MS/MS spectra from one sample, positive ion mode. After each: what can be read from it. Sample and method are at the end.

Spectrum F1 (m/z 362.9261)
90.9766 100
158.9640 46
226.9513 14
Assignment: Likely salt cluster ion: C5H5O10Na6+. RT 494 s.

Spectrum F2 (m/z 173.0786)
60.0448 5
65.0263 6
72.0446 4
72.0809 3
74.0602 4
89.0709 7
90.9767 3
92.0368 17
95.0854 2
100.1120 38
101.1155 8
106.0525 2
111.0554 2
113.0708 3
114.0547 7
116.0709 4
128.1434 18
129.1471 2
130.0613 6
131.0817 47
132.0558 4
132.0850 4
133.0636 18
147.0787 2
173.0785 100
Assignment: Tentative composition C6H14NaO4+. This spectrum alone may not be enough to confirm it. Much of the strong signal is not assigned to this ion. RT 494 s.

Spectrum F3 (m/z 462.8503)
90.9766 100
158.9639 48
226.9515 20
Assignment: Likely salt cluster ion: C4H8O10Cl2Na6K+. RT 494 s.

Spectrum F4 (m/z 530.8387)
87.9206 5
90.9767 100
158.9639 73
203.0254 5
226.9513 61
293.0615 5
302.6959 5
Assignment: Likely salt cluster ion: C5H9O12Cl2Na7K+. RT 495 s.

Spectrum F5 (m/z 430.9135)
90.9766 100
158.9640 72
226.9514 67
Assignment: Likely salt cluster ion: C6H6O12Na7+. RT 495 s.

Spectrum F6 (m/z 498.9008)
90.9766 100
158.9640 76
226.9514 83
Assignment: Likely salt cluster ion: C7H3O10F6Na6+. RT 495 s.

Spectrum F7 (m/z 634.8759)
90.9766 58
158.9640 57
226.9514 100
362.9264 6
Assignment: Reads as inorganic or metal-containing ion. RT 495 s.

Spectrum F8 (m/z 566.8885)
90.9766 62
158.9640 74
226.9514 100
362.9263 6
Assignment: Reads as inorganic or metal-containing ion. RT 496 s.

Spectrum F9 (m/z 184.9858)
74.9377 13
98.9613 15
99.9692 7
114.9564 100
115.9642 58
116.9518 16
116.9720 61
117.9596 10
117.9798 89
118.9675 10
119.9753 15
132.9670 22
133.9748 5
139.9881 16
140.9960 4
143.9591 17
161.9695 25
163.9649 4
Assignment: Reads as inorganic or metal-containing ion. RT 497 s.

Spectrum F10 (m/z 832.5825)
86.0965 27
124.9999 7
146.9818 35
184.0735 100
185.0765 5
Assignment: Tentative composition C46H84NNaO8P+. RT 497 s.
Assigned peaks: 146.9818: C2H5NaO4P+ | 86.0965: C5H12N+

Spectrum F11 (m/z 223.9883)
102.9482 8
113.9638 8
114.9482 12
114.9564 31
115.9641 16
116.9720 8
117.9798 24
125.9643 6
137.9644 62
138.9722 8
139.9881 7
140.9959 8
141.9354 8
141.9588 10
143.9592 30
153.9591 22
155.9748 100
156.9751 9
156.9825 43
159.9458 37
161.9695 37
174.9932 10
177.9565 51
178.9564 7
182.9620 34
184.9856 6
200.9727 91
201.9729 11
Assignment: Reads as inorganic or metal-containing ion. RT 498 s.

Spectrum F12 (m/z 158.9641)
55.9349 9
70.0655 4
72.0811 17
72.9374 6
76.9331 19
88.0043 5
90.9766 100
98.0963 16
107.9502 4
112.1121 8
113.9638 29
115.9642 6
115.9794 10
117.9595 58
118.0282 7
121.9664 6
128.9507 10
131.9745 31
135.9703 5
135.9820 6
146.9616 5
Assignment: Reads as inorganic or metal-containing ion. RT 498 s.

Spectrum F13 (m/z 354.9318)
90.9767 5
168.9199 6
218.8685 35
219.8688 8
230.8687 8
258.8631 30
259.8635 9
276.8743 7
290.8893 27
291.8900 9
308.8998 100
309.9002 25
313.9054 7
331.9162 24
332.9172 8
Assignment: Reads as inorganic or metal-containing ion. RT 499 s.

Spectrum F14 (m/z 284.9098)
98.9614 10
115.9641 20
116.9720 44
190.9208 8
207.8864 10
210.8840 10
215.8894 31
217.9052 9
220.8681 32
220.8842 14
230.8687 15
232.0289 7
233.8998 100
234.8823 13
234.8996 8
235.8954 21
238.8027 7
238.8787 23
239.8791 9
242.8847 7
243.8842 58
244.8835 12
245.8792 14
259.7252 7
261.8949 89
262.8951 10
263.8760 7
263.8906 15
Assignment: Reads as inorganic or metal-containing ion. RT 499 s.

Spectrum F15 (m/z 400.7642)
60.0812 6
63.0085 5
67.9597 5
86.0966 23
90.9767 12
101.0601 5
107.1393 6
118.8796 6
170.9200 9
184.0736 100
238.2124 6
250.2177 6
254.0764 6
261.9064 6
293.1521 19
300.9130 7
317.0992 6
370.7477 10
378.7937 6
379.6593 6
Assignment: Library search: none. No formula scored well. Fragments with one fitting formula: 101.0601 C5H9O2+, 86.0966 C5H12N+, 60.0812 C3H10N+. RT 500 s.

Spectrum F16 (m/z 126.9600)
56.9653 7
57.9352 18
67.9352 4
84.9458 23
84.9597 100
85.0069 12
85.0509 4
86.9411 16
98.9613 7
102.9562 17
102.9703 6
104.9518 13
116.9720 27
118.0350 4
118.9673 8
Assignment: Reads as inorganic or metal-containing ion. RT 500 s.

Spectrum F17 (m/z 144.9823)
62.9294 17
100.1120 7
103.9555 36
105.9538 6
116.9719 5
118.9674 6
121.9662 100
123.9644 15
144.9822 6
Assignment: Reads as inorganic or metal-containing ion. RT 501 s.

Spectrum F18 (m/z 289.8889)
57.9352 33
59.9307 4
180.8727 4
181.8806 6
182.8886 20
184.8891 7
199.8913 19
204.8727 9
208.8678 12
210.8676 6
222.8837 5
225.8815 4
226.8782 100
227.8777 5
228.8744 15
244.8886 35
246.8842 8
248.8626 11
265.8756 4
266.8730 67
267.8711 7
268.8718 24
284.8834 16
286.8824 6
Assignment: Reads as inorganic or metal-containing ion. RT 501 s.

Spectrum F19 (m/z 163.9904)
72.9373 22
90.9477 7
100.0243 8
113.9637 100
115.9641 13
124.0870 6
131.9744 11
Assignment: Reads as inorganic or metal-containing ion. RT 501 s.

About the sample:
Sample origin: Mus sp.
Acquired on: Q Exactive
Material: small intestine lumen contents
Study: Mice GI lumen contents
